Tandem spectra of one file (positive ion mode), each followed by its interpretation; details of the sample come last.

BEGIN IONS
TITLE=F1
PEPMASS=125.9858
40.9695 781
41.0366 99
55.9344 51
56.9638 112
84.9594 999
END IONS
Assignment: Likely inorganic or metal-containing ion. Estimated probability 0.80. RT = 27 s

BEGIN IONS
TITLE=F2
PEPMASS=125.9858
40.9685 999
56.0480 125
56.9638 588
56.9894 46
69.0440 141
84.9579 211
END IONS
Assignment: Likely inorganic or metal-containing ion. Estimated probability 0.80. RT = 29 s

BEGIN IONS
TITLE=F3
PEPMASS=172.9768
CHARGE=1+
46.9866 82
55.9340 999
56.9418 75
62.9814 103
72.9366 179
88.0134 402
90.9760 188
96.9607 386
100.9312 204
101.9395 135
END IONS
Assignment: Likely inorganic or metal-containing ion. Estimated probability 0.80. RT = 30 s

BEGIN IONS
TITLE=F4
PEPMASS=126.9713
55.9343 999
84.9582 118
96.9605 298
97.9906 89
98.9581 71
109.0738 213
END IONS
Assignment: Likely inorganic or metal-containing ion. Estimated probability 0.80. RT = 28 s

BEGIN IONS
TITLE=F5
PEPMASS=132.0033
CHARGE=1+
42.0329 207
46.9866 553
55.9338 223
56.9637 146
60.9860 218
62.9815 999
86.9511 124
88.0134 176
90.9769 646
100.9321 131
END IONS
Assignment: Likely inorganic or metal-containing ion. Estimated probability 0.80. RT = 28 s

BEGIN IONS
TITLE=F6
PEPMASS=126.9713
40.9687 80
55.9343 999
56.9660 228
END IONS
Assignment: Best ion formula, uncertain: C3H5Cl2O+. This scan alone may not settle the call. Much of the strong signal is not assigned to this ion. RT = 28 s

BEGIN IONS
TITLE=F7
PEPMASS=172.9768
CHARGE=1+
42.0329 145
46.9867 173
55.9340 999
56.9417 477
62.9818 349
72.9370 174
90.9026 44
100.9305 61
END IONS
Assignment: Likely inorganic or metal-containing ion. Estimated probability 0.80. RT = 30 s

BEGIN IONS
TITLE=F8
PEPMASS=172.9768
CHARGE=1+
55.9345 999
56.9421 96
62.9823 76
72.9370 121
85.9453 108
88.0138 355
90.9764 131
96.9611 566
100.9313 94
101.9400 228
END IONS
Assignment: Likely inorganic or metal-containing ion. Estimated probability 0.80. RT = 27 s

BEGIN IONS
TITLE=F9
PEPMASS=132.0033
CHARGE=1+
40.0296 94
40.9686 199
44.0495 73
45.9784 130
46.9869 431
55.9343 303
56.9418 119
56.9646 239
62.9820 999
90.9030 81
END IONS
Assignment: Likely inorganic or metal-containing ion. Estimated probability 0.80. RT = 28 s

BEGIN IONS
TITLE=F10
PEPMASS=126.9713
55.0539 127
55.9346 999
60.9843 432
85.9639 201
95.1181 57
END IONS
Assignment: Likely inorganic or metal-containing ion. Estimated probability 0.80. RT = 28 s

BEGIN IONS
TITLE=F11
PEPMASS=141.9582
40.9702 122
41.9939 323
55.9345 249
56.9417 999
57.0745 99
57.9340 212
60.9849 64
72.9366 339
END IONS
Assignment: Likely inorganic or metal-containing ion. Estimated probability 0.80. RT = 29 s

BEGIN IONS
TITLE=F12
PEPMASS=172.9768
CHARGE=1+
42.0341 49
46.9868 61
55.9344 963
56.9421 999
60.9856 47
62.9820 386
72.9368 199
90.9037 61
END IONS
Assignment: Likely inorganic or metal-containing ion. Estimated probability 0.80. RT = 27 s

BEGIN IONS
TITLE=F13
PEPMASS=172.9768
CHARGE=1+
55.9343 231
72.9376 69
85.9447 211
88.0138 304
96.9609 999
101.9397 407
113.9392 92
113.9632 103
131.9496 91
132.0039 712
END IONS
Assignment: Likely inorganic or metal-containing ion. Estimated probability 0.80. RT = 27 s

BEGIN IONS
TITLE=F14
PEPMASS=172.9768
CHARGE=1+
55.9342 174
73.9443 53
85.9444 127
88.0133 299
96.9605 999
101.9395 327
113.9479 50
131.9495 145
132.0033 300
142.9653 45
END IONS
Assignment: Likely inorganic or metal-containing ion. Estimated probability 0.80. RT = 29 s

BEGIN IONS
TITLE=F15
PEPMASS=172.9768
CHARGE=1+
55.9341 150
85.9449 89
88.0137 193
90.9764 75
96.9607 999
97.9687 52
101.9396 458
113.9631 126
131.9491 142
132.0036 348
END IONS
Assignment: Likely inorganic or metal-containing ion. Estimated probability 0.80. RT = 31 s

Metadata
Sample origin: Aspergillus section Flavi
MS platform: Agilent Quadrupole Time-of-Flight LC/MS
Study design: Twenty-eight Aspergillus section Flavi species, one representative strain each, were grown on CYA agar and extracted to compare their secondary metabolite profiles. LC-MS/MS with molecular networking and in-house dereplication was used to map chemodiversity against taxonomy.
This injection: material: agar culture plugs; time: 7 days; extract: isopropanol:ethyl acetate (1:3) with 1% formic acid; medium: Czapek yeast agar (CYA)
Study: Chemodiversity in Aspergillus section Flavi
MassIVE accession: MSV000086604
